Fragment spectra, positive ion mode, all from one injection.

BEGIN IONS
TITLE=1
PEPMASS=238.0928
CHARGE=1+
152.034 168 C7H6NO3+
178.072 999 C7H8N5O+
179.078 87
180.029 296 C6H4N4O3+•
206.067 55 C8H8N5O2+
238.093 246 C9H12N5O3+ precursor
END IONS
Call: Tentative composition C9H12N5O3+. Retention time: 0.7 min.

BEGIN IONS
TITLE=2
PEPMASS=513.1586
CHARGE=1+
140.070 59
351.105 999 C15H20NaO8+
352.114 187
513.158 354 C21H30NaO13+ precursor
END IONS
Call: Likely formula C21H30O13 ([M+Na]+, ion C21H30NaO13+). This scan alone may not settle the call. Retention time: 0.9 min.

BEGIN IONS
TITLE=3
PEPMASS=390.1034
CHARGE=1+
149.023 999 C8H5O3+
150.018 249 C7H4NO3+
154.050 77 C7H8NO3+
163.039 50 C9H7O3+
167.023 160
167.036 113
182.045 753 C8H8NO4+
183.048 72
210.040 574 C9H8NO5+
211.044 65
228.050 59 C9H10NO6+
END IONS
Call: Likely formula C15H19NO11 ([M+H]+, ion C15H20NO11+). Retention time: 1.3 min.
Structure candidates for C15H19NO11 [M+H]+, most likely first: 0.34 COc1c(O)ccc2c1OC(OC1OC(CO)C(O)C(O)C1O)C(=O)N2O | 0.66 none of these

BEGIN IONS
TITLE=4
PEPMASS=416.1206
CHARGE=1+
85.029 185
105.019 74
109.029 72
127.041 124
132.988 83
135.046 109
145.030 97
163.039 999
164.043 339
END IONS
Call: Fragments with one fitting formula: 105.019 C3H5O4+, 85.029 C4H5O2+. Retention time: 1.6 min.

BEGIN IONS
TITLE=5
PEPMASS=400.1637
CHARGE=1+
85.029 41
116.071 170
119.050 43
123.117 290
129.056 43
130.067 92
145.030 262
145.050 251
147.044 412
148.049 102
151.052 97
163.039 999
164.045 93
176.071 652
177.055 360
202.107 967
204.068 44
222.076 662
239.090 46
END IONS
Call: Fragments with one fitting formula: 123.117 C9H15+, 116.071 C5H10NO2+. Retention time: 1.8 min.

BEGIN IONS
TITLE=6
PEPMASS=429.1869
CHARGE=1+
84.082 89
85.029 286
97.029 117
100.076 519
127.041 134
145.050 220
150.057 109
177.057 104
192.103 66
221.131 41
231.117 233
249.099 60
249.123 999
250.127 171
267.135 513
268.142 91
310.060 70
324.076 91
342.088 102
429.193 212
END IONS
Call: Precursor loses C6H10O5 to 267.135, C6H12O6 to 249.123. Fragments with one fitting formula: 97.029 C5H5O2+, 85.029 C4H5O2+, 84.082 C5H10N+. Retention time: 1.8 min.

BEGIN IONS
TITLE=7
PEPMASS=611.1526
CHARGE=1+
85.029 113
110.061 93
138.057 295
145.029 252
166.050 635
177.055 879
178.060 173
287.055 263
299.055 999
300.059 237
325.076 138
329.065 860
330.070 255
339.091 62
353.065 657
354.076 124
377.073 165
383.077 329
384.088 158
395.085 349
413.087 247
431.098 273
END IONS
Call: Fragments with one fitting formula: 110.061 C6H8NO+, 85.029 C4H5O2+. Retention time: 2.1 min.

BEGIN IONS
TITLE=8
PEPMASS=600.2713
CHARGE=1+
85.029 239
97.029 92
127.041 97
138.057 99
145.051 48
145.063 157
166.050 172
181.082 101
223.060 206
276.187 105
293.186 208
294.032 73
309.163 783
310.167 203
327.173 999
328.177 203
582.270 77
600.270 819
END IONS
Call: Fragments with one fitting formula: 97.029 C5H5O2+, 85.029 C4H5O2+. Retention time: 2.3 min.

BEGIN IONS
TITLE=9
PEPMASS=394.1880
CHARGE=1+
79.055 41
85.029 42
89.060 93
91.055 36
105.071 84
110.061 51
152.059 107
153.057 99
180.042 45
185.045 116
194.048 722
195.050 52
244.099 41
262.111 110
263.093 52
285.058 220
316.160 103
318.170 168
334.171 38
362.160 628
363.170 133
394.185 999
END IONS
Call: Precursor loses CH4O to 362.160. Fragments with one fitting formula: 110.061 C6H8NO+, 105.071 C8H9+, 89.060 C4H9O2+, 85.029 C4H5O2+, 79.055 C6H7+. Retention time: 2.6 min.

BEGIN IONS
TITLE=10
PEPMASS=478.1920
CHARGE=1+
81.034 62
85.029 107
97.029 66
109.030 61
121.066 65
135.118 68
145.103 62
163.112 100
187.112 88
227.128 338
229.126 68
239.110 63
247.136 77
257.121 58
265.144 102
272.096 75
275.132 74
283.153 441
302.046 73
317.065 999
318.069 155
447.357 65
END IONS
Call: Fragments with one fitting formula: 97.029 C5H5O2+, 85.029 C4H5O2+, 81.034 C5H5O+. Retention time: 2.8 min.

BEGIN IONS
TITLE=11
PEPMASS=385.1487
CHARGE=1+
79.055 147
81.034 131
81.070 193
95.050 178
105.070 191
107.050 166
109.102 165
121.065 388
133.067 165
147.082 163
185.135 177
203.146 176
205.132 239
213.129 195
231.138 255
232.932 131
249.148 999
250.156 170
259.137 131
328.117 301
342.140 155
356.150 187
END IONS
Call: Fragments with one fitting formula: 109.102 C8H13+, 107.050 C7H7O+, 105.070 C8H9+, 95.050 C6H7O+, 81.070 C6H9+, 81.034 C5H5O+, 79.055 C6H7+. Retention time: 2.9 min.

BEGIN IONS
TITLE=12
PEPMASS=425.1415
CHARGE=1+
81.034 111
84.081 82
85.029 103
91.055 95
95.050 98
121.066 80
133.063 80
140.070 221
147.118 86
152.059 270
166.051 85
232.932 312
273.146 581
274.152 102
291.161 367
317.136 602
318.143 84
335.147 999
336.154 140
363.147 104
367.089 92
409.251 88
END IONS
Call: Formula candidates: C16H29N2O7S2+ (score 0.24, explains 97%). Fragments with one fitting formula: 147.118 C11H15+, 121.066 C8H9O+, 95.050 C6H7O+, 91.055 C7H7+, 85.029 C4H5O2+, 84.081 C5H10N+, 81.034 C5H5O+. Retention time: 2.9 min.

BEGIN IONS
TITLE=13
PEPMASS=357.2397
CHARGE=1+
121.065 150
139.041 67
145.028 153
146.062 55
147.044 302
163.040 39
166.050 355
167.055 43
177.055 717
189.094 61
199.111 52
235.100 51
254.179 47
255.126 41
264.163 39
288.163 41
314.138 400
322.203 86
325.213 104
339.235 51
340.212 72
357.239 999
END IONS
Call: Precursor loses NH3 to 340.212, CH4O to 325.213, H2O + NH3 to 322.203. Retention time: 2.9 min.

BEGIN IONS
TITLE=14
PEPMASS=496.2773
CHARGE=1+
81.070 999 C6H9+
85.029 566 C4H5O2+
91.040 47 C3H7O3+
95.050 51 C6H7O+
95.086 242 C7H11+
97.029 147 C5H5O2+
110.072 109
127.039 328 C6H7O3+
137.134 302
138.137 47
140.070 191
145.050 390 C6H9O4+
163.041 45
163.062 130 C9H9NO2+•
423.164 54
END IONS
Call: [M+NH4]+ of C22H38O11; a weak lead is Jasminoside N, CC(C)=CCCC(C)=CCOC1OC(COC2OC(CO)C(O)C(O)C2O)C(O)C(O)C1O or something close to it. Retention time: 3.0 min.
Structure candidates for C22H38O11 [M+NH4]+, most likely first: 0.12 Jasminoside N, CC(C)=CCCC(C)=CCOC1OC(COC2OC(CO)C(O)C(O)C2O)C(O)C(O)C1O | 0.09 C=CC(C)(CCC=C(C)C)OC1OC(CO)C(OC2OC(CO)C(O)C(O)C2O)C(O)C1O | 0.06 CC(C)=CCCC(C)=CCOC1OC(CO)C(OC2OC(CO)C(O)C(O)C2O)C(O)C1O | 0.03 C=CC(C)(CCC=C(C)C)OC1OC(COC2OC(CO)C(O)C(O)C2O)C(O)C(O)C1O (in silico) | 0.70 none of these

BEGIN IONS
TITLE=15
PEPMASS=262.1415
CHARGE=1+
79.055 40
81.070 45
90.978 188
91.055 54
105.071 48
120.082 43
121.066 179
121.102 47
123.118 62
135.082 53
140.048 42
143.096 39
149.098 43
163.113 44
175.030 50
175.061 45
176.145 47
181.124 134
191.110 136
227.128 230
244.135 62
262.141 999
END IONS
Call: Composition C13H21NNaO3+; not identified further. Another ion of the same compound would help confirm this. Retention time: 3.0 min.

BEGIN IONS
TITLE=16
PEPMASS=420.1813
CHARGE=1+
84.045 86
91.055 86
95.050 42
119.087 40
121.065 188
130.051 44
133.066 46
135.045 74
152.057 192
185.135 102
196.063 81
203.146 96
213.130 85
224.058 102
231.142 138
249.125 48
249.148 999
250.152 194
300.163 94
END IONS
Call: Fragments with one fitting formula: 91.055 C7H7+, 84.045 C4H6NO+. Retention time: 3.1 min.

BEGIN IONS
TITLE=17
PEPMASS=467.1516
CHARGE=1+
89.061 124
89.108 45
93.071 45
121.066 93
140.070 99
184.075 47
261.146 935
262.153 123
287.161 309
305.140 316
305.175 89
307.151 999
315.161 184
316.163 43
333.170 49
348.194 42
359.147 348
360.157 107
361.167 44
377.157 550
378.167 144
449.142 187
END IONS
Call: Precursor loses H2O to 449.142. Fragments with one fitting formula: 121.066 C8H9O+, 89.061 C4H9O2+. Retention time: 3.2 min.

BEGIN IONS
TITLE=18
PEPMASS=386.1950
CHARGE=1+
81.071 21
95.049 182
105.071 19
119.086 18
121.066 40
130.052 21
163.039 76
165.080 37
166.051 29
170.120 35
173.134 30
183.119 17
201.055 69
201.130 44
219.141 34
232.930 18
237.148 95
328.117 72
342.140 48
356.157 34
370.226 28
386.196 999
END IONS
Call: Fragments with one fitting formula: 121.066 C8H9O+, 119.086 C9H11+, 105.071 C8H9+, 81.071 C6H9+. Retention time: 3.3 min.

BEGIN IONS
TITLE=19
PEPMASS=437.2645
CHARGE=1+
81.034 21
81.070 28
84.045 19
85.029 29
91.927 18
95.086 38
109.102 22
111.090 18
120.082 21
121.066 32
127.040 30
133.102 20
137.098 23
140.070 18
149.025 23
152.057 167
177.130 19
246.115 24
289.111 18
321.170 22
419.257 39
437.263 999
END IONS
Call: Fragments with one fitting formula: 133.102 C10H13+, 120.082 C8H10N+, 109.102 C8H13+, 95.086 C7H11+, 85.029 C4H5O2+, 84.045 C4H6NO+, 81.070 C6H9+, 81.034 C5H5O+. Retention time: 3.3 min.

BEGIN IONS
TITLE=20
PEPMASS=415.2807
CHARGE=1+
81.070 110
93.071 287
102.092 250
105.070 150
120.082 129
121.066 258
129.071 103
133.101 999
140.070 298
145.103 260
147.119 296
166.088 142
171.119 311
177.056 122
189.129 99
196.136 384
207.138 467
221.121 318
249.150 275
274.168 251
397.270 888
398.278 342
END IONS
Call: Precursor loses H2O to 397.270. Fragments with one fitting formula: 133.101 C10H13+, 129.071 C10H9+, 120.082 C8H10N+, 105.070 C8H9+, 102.092 C5H12NO+, 93.071 C7H9+, 81.070 C6H9+. Retention time: 3.3 min.

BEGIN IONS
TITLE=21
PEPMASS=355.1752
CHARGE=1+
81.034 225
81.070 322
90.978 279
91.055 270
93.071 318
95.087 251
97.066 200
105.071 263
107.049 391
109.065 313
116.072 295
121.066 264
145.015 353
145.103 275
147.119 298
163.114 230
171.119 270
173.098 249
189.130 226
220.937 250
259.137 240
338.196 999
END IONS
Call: Likely formula C18H26O7 ([M+H]+, ion C18H27O7+). Much of the strong signal is not assigned to this ion. Retention time: 3.6 min.

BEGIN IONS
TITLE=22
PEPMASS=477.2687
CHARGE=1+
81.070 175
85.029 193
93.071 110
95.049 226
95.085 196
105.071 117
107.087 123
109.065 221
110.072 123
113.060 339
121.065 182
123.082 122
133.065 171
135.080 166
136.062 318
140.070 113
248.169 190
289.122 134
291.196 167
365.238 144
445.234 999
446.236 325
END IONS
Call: Fragments with one fitting formula: 107.087 C8H11+, 105.071 C8H9+, 95.085 C7H11+, 93.071 C7H9+, 85.029 C4H5O2+, 81.070 C6H9+. Retention time: 3.6 min.

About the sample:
Species: Zea mays with Bacillus subtilis
MS platform: Q-Exactive
Preparation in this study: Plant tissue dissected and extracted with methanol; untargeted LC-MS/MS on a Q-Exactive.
Extract: methanol
Material: corn plant tissue
Treatment: Bacillus subtilis inoculation
Title: Corn-Bacillus Interaction V
